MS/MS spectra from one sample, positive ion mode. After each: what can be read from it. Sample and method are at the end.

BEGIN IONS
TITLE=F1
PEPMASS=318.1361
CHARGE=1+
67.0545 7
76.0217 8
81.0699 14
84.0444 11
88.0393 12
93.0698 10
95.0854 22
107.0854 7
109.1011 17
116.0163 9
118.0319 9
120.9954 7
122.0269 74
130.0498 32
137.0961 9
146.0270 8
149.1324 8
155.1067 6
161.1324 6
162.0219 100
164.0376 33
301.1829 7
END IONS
Ion formula probably C14H24NO5S+. Confidence 0.53. RT 244 s.
Annotated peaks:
- 164.0376 C5H10NO3S+
- 162.0219 C5H8NO3S+
- 161.1324 C12H17+
- 155.1067 C9H15O2+
- 149.1324 C11H17+
- 146.0270 C5H8NO2S+
- 137.0961 C9H13O+
- 130.0498 C5H8NO3+
- 122.0269 C3H8NO2S+
- 120.9954 C3H5O3S+
- 118.0319 C4H8NOS+
- 116.0163 C4H6NOS+
- 109.1011 C8H13+
- 107.0854 C8H11+
- 95.0854 C7H11+
- 93.0698 C7H9+
- 88.0393 C3H6NO2+
- 84.0444 C4H6NO+
- 81.0699 C6H9+
- 76.0217 C2H6NS+
- 67.0545 C5H7+

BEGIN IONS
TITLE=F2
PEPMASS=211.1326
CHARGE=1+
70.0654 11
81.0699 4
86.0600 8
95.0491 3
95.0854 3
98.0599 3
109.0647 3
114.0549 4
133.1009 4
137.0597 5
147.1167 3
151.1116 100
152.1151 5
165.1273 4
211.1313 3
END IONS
Mass differences fit C2H4O2 to 151.1116. By mass alone: 151.1116 C10H15O+. RT 244 s.

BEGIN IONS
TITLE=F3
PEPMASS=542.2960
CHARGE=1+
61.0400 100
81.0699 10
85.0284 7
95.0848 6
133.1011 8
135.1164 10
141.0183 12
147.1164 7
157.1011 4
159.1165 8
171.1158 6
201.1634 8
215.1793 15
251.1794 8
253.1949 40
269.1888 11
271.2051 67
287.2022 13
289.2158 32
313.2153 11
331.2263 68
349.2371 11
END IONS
Likely formula C27H40O10 ([M+NH4]+, ion C27H44NO10+). Confidence 0.89. RT 244 s.
Ranked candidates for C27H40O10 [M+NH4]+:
- CC12CC(=O)C3C(CCC4CC(O)CCC43C)C1CCC2C(=O)COC1OC(C(=O)O)C(O)C(O)C1O (7%)
- CC12CC(=O)C3C(CCC4CC(OC5OC(C(=O)O)C(O)C(O)C5O)CCC43C)C1CCC2C(=O)CO (6%)
- other (87%)
Annotated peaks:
- 349.2371 C21H33O4+
- 331.2263 C21H31O3+
- 313.2153 C21H29O2+
- 289.2158 C19H29O2+
- 271.2051 C19H27O+
- 269.1888 C19H25O+
- 253.1949 C19H25+
- 251.1794 C19H23+
- 215.1793 C16H23+
- 201.1634 C15H21+
- 171.1158 C13H15+
- 159.1165 C12H15+
- 157.1011 C12H13+
- 147.1164 C11H15+
- 141.0183 C6H5O4+
- 135.1164 C10H15+
- 133.1011 C10H13+
- 95.0848 C7H11+
- 85.0284 C4H5O2+
- 81.0699 C6H9+

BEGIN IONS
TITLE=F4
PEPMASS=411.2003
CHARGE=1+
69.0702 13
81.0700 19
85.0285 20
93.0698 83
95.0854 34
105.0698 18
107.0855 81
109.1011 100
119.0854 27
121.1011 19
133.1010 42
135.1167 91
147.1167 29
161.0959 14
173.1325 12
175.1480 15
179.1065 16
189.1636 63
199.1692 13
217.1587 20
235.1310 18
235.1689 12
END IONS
Ion formula probably C21H31O8+. Confidence 0.81. RT 246 s.
Annotated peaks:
- 235.1689 C15H23O2+
- 217.1587 C15H21O+
- 199.1692 C12H23O2+
- 189.1636 C14H21+
- 179.1065 C11H15O2+
- 175.1480 C13H19+
- 173.1325 C13H17+
- 161.0959 C11H13O+
- 147.1167 C11H15+
- 135.1167 C10H15+
- 133.1010 C10H13+
- 121.1011 C9H13+
- 119.0854 C9H11+
- 109.1011 C8H13+
- 107.0855 C8H11+
- 105.0698 C8H9+
- 95.0854 C7H11+
- 93.0698 C7H9+
- 85.0285 C4H5O2+
- 81.0700 C6H9+
- 69.0702 C5H9+

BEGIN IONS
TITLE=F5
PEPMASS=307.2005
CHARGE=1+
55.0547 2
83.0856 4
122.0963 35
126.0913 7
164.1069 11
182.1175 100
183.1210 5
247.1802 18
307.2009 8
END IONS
Ion formula probably C17H27N2O3+. Confidence 0.51. RT 247 s.
Annotated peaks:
- 307.2009 precursor
- 247.1802 C15H23N2O+ loss of C2H4O2
- 182.1175 C10H16NO2+
- 164.1069 C10H14NO+
- 126.0913 C7H12NO+
- 122.0963 C8H12N+
- 83.0856 C6H11+

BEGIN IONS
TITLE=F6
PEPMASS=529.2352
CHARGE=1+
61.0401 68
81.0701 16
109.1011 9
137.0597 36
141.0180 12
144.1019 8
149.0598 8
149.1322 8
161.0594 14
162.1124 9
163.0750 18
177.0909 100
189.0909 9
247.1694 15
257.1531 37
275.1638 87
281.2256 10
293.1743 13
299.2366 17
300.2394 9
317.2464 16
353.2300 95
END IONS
By mass alone: 162.1124 C7H16NO3+, 149.1322 C11H17+, 144.1019 C7H14NO2+, 109.1011 C8H13+, 81.0701 C6H9+. Ranked ion formulas (unconfirmed): C28H37N2O6S+ (score 0.09, explains 100%). RT 247 s.

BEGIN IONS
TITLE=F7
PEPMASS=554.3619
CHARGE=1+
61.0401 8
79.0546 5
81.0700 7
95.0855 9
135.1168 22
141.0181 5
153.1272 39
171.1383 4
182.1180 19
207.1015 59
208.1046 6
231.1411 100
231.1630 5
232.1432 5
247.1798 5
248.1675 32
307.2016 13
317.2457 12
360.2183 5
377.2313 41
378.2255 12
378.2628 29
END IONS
By mass alone: 153.1272 C10H17O+, 135.1168 C10H15+, 95.0855 C7H11+, 81.0700 C6H9+, 79.0546 C6H7+. RT 247 s.

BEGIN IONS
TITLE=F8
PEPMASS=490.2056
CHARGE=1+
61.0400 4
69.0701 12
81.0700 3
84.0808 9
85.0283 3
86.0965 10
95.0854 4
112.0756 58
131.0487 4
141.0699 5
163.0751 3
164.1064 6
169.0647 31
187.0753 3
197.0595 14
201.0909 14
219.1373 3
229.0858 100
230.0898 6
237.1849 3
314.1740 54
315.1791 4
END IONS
Likely formula C25H31NO9 ([M+H]+, ion C25H32NO9+). Likely class: Organooxygen compounds. Confidence 0.89. RT 247 s.
Ranked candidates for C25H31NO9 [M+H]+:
- COc1cc(C=CC=CC=CC(=O)N2CCCCC2)ccc1OC1OC(C(=O)O)C(O)C(O)C1O (in silico) (15%)
- other (85%)
Annotated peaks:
- 314.1740 C19H24NO3+
- 229.0858 C14H13O3+
- 201.0909 C13H13O2+
- 197.0595 C13H9O2+
- 169.0647 C12H9O+
- 164.1064 C10H14NO+
- 141.0699 C11H9+
- 131.0487 C9H7O+
- 112.0756 C6H10NO+
- 95.0854 C7H11+
- 86.0965 C5H12N+
- 84.0808 C5H10N+
- 69.0701 C5H9+

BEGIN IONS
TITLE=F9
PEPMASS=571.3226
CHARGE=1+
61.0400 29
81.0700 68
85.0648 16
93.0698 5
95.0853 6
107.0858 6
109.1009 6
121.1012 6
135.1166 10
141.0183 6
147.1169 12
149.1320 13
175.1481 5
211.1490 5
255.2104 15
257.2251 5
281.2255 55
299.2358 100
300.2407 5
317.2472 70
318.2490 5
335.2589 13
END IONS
Ion formula probably C28H47N2O10+. This ion alone may not settle the call. Confidence 0.52. RT 248 s.
Annotated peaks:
- 335.2589 C21H35O3+
- 317.2472 C21H33O2+
- 299.2358 C21H31O+
- 281.2255 C21H29+
- 255.2104 C19H27+
- 211.1490 C16H19+
- 175.1481 C13H19+
- 149.1320 C11H17+
- 147.1169 C11H15+
- 141.0183 C6H5O4+
- 135.1166 C10H15+
- 121.1012 C9H13+
- 109.1009 C8H13+
- 107.0858 C8H11+
- 95.0853 C7H11+
- 93.0698 C7H9+
- 85.0648 C5H9O+
- 81.0700 C6H9+

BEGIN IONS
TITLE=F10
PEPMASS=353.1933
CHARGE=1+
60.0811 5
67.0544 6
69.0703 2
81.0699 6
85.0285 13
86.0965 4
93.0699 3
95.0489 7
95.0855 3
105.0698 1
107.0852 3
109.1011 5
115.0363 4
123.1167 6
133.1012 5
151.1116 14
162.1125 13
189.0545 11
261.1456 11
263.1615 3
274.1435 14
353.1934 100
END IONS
By mass alone: 162.1125 C7H16NO3+, 151.1116 C10H15O+, 133.1012 C10H13+, 123.1167 C9H15+, 109.1011 C8H13+, 107.0852 C8H11+, 105.0698 C8H9+, 95.0855 C7H11+, 95.0489 C6H7O+, 93.0699 C7H9+, 86.0965 C5H12N+, 85.0285 C4H5O2+, 81.0699 C6H9+, 69.0703 C5H9+, 67.0544 C5H7+, 60.0811 C3H10N+. Often a marker: 86.0965 (leucine or isoleucine immonium), 85.0285 (the acylcarnitine marker); isomers are possible. RT 249 s.

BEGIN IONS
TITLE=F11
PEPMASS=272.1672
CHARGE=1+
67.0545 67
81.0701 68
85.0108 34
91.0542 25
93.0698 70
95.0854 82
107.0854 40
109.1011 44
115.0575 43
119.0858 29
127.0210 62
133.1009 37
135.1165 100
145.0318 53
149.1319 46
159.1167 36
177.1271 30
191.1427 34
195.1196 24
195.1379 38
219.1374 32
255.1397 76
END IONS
Ion formula C14H26NO2S+; adduct and structure open. This scan alone may not settle the call. Confidence 0.91. RT 249 s.
Annotated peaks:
- 195.1379 C12H19O2+ loss of C2H7NS
- 195.1196 C12H19S+ loss of C2H7NO2
- 191.1427 C13H19O+ loss of CH7NOS
- 177.1271 C12H17O+ loss of C2H9NOS
- 159.1167 C12H15+
- 149.1319 C11H17+
- 145.0318 C6H9O2S+
- 135.1165 C10H15+
- 133.1009 C10H13+
- 127.0210 C6H7OS+
- 119.0858 C9H11+
- 115.0575 C6H11S+
- 109.1011 C8H13+
- 107.0854 C8H11+
- 95.0854 C7H11+
- 93.0698 C7H9+
- 91.0542 C7H7+
- 85.0108 C4H5S+
- 81.0701 C6H9+
- 67.0545 C5H7+

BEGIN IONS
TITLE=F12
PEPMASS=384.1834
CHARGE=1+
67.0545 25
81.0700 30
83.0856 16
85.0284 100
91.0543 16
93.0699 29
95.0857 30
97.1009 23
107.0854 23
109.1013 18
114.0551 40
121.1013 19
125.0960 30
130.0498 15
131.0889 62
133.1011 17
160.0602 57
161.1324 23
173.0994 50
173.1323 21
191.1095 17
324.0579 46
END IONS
Ranked ion formulas (unconfirmed): C19H30NO5S+ (score 0.78, explains 94%). The first would be C19H29NO5S as [M+H]+. If C19H30NO5S+: fragments: 191.1095 C9H19O2S+, 173.1323 C13H17+, 173.0994 C9H17OS+, 161.1324 C12H17+, 160.0602 C6H10NO4+, 133.1011 C10H13+, 131.0889 C7H15S+, 130.0498 C5H8NO3+, 125.0960 C8H13O+, 121.1013 C9H13+, 114.0551 C5H8NO2+, 109.1013 C8H13+, 107.0854 C8H11+, 97.1009 C7H13+, 95.0857 C7H11+, 93.0699 C7H9+, 91.0543 C7H7+, 85.0284 C4H5O2+, 83.0856 C6H11+, 81.0700 C6H9+, 67.0545 C5H7+. RT 250 s.

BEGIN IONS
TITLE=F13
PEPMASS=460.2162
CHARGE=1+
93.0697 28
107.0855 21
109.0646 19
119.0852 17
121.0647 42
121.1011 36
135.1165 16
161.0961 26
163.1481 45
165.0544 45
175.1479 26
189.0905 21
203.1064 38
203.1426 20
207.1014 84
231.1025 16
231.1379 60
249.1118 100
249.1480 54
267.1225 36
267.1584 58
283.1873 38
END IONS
Likely formula C21H30O10 ([M+NH4]+, ion C21H34NO10+). This scan alone may not settle the call. Confidence 0.88. RT 251 s.
Annotated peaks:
- 267.1584 C15H23O4+
- 267.1225 C14H19O5+
- 249.1480 C15H21O3+
- 249.1118 C14H17O4+
- 231.1379 C15H19O2+
- 207.1014 C12H15O3+
- 203.1426 C14H19O+
- 203.1064 C13H15O2+
- 189.0905 C12H13O2+
- 175.1479 C13H19+
- 165.0544 C9H9O3+
- 163.1481 C12H19+
- 161.0961 C11H13O+
- 135.1165 C10H15+
- 121.1011 C9H13+
- 121.0647 C8H9O+
- 119.0852 C9H11+
- 109.0646 C7H9O+
- 107.0855 C8H11+
- 93.0697 C7H9+

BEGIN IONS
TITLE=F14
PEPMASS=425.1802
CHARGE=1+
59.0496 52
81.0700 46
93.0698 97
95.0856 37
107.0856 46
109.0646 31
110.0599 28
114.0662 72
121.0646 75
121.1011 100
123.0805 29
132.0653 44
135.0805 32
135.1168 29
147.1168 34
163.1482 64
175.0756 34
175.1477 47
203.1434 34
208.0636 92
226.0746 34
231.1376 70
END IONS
Ion formula probably C21H29O9+. Confidence 0.89. RT 251 s.
Annotated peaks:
- 231.1376 C15H19O2+
- 203.1434 C14H19O+
- 175.1477 C13H19+
- 175.0756 C11H11O2+
- 163.1482 C12H19+
- 147.1168 C11H15+
- 135.1168 C10H15+
- 135.0805 C9H11O+
- 123.0805 C8H11O+
- 121.1011 C9H13+
- 121.0646 C8H9O+
- 109.0646 C7H9O+
- 107.0856 C8H11+
- 95.0856 C7H11+
- 93.0698 C7H9+
- 81.0700 C6H9+
- 59.0496 C3H7O+

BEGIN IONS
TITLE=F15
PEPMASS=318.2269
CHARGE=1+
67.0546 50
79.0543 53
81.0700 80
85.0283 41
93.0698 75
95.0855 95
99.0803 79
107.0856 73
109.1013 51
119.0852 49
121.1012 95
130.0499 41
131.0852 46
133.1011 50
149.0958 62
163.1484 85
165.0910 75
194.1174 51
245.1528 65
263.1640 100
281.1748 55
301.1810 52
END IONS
Ion formula C16H32NO5+; adduct and structure open. This scan alone may not settle the call. Confidence 0.97. RT 252 s.
Annotated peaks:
- 165.0910 C10H13O2+
- 163.1484 C12H19+
- 149.0958 C10H13O+
- 133.1011 C10H13+
- 131.0852 C10H11+
- 121.1012 C9H13+
- 119.0852 C9H11+
- 109.1013 C8H13+
- 107.0856 C8H11+
- 99.0803 C6H11O+
- 95.0855 C7H11+
- 93.0698 C7H9+
- 85.0283 C4H5O2+
- 81.0700 C6H9+
- 79.0543 C6H7+
- 67.0546 C5H7+

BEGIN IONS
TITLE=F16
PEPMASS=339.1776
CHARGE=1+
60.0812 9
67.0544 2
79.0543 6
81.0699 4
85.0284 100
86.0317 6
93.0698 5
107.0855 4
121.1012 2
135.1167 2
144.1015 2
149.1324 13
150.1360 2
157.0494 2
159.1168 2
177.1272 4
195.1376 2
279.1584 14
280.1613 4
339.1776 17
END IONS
Ion formula probably C16H28NaO6+. Confidence 0.63. RT 253 s.
Annotated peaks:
- 339.1776 precursor
- 279.1584 C16H23O4+ loss of H5NaO2
- 177.1272 C12H17O+
- 149.1324 C11H17+
- 93.0698 C7H9+
- 85.0284 C4H5O2+
- 79.0543 C6H7+

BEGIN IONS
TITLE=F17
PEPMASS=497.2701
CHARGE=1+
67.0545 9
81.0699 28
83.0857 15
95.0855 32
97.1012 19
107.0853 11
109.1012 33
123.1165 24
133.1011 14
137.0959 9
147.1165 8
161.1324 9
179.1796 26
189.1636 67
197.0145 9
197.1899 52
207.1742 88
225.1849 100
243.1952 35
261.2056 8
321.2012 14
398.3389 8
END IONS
By mass alone: 161.1324 C12H17+, 147.1165 C11H15+, 137.0959 C9H13O+, 133.1011 C10H13+, 123.1165 C9H15+, 109.1012 C8H13+, 107.0853 C8H11+, 97.1012 C7H13+, 95.0855 C7H11+, 83.0857 C6H11+, 81.0699 C6H9+, 67.0545 C5H7+. Ranked ion formulas (unconfirmed): C21H41N2O11+ (score 0.45, explains 94%). RT 253 s.

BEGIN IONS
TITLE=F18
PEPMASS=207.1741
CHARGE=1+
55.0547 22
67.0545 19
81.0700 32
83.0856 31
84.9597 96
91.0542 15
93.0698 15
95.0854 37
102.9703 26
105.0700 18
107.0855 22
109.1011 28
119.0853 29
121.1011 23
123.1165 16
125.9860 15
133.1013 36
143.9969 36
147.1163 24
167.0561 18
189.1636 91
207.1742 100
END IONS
Ion formula C14H23O+; adduct and structure open. Confidence 1.00. RT 253 s.
Annotated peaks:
- 207.1742 precursor
- 189.1636 C14H21+ loss of H2O
- 147.1163 C11H15+ loss of C3H8O
- 133.1013 C10H13+ loss of C4H10O
- 123.1165 C9H15+ loss of C5H8O
- 121.1011 C9H13+ loss of C5H10O
- 119.0853 C9H11+ loss of C5H12O
- 109.1011 C8H13+ loss of C6H10O
- 107.0855 C8H11+
- 105.0700 C8H9+
- 95.0854 C7H11+
- 93.0698 C7H9+
- 91.0542 C7H7+
- 83.0856 C6H11+
- 81.0700 C6H9+
- 67.0545 C5H7+
- 55.0547 C4H7+

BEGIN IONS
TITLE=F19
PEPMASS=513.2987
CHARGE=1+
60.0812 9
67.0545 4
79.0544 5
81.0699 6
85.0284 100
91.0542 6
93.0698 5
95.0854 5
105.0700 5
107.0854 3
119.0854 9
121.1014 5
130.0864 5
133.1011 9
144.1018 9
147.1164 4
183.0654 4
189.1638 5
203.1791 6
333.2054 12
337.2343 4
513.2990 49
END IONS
Ranked ion formulas (unconfirmed): C26H45N2O6S+ (score 0.61, explains 100%). If C26H45N2O6S+: fragment formulas: 337.2343 C15H33N2O6+, 333.2054 C20H29O4+, 203.1791 C15H23+, 189.1638 C14H21+, 144.1018 C7H14NO2+, 133.1011 C10H13+, 130.0864 C6H12NO2+, 121.1014 C9H13+, 119.0854 C9H11+, 105.0700 C8H9+, 95.0854 C7H11+, 93.0698 C7H9+, 91.0542 C7H7+, 85.0284 C4H5O2+, 81.0699 C6H9+, 79.0544 C6H7+, 67.0545 C5H7+, 60.0812 C3H10N+. RT 254 s.

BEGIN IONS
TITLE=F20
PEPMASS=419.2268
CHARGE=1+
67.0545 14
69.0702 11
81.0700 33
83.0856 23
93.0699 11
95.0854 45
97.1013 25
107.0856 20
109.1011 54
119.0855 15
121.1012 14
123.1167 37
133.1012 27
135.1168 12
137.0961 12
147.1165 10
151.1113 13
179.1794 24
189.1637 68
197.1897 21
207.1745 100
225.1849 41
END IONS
Likely formula C20H34O9 ([M+H]+, ion C20H35O9+). Confidence 0.86. RT 254 s.
Annotated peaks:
- 225.1849 C14H25O2+
- 207.1745 C14H23O+
- 197.1897 C13H25O+
- 189.1637 C14H21+
- 179.1794 C13H23+
- 151.1113 C10H15O+
- 147.1165 C11H15+
- 137.0961 C9H13O+
- 135.1168 C10H15+
- 133.1012 C10H13+
- 123.1167 C9H15+
- 121.1012 C9H13+
- 119.0855 C9H11+
- 109.1011 C8H13+
- 107.0856 C8H11+
- 97.1013 C7H13+
- 95.0854 C7H11+
- 93.0699 C7H9+
- 83.0856 C6H11+
- 81.0700 C6H9+
- 69.0702 C5H9+
- 67.0545 C5H7+

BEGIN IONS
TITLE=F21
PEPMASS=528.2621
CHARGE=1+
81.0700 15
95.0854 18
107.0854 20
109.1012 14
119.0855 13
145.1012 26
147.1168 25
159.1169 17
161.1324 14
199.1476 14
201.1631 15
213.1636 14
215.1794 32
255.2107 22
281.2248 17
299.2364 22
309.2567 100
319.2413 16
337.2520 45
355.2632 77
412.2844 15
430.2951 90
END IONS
Likely formula C26H41NO8S ([M+H]+, ion C26H42NO8S+). Likely class: Steroids and steroid derivatives. Confidence 0.83. RT 255 s.
Ranked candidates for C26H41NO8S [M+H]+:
- CC(CCC(=O)NCC(=O)O)C1CCC2C3CCC4CC(OS(=O)(=O)O)CCC4(C)C3CC(=O)C12C (in silico) (12%)
- other (88%)
Annotated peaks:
- 430.2951 C26H40NO4+ loss of H2O4S
- 355.2632 C24H35O2+
- 337.2520 C24H33O+
- 319.2413 C24H31+
- 309.2567 C23H33+
- 299.2364 C21H31O+
- 255.2107 C19H27+
- 215.1794 C16H23+
- 213.1636 C16H21+
- 201.1631 C15H21+
- 199.1476 C15H19+
- 161.1324 C12H17+
- 159.1169 C12H15+
- 147.1168 C11H15+
- 145.1012 C11H13+
- 119.0855 C9H11+
- 109.1012 C8H13+
- 107.0854 C8H11+
- 95.0854 C7H11+
- 81.0700 C6H9+

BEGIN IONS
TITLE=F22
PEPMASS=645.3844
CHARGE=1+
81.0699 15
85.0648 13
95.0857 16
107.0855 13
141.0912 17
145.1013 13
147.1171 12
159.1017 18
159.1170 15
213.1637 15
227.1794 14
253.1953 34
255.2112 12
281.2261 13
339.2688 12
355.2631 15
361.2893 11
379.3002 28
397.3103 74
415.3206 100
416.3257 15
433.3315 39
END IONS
Ion formula probably C33H57O12+. Confidence 0.59. RT 255 s.
Annotated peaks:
- 433.3315 C27H45O4+
- 415.3206 C27H43O3+
- 339.2688 C24H35O+
- 281.2261 C21H29+
- 255.2112 C19H27+
- 253.1953 C19H25+
- 227.1794 C17H23+
- 213.1637 C16H21+
- 159.1170 C12H15+
- 159.1017 C8H15O3+
- 147.1171 C11H15+
- 145.1013 C11H13+
- 141.0912 C8H13O2+
- 107.0855 C8H11+
- 95.0857 C7H11+
- 85.0648 C5H9O+
- 81.0699 C6H9+

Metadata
Organism: Homo sapiens
Mass spectrometer: Q Exactive
Study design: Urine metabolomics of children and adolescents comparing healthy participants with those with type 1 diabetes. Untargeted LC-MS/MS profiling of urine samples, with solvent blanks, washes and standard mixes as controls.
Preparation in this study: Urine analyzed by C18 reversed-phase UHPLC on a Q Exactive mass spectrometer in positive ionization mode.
Method: C18 RP-UHPLC positive mode, Q Exactive
Material: urine
Clinical group: healthy
Project: SEED Grants - - Urine
MassIVE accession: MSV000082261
